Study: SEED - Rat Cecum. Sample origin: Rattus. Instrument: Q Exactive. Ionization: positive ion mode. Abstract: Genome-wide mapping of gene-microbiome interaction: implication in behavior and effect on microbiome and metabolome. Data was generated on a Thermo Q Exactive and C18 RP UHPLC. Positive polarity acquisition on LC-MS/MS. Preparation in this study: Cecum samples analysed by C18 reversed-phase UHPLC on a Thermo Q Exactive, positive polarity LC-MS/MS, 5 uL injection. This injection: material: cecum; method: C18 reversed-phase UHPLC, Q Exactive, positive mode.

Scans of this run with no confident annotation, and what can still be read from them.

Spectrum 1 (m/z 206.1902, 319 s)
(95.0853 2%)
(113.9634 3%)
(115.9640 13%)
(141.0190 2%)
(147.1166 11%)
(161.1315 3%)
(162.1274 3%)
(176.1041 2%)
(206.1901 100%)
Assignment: Ion formula probably C14H24N+.

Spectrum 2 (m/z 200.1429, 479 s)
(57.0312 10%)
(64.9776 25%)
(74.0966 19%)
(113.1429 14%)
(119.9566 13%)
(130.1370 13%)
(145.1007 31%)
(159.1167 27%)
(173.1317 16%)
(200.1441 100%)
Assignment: Ion formula probably C14H18N+. Confidence 0.83.
Fragment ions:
- 200.1441: C14H18N+ (precursor)
- 173.1317: C13H17+ loss of HCN
- 159.1167: C12H15+ loss of C2H3N
- 145.1007: C11H13+ loss of C3H5N
- 74.0966: C4H12N+

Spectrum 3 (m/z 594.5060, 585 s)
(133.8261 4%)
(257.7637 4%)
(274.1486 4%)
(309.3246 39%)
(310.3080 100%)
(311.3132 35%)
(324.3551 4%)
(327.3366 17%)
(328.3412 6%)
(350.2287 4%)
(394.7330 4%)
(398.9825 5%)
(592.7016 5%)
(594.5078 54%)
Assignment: Ion formula C34H69NNaO5+; adduct and structure open. This ion alone may not settle the call.
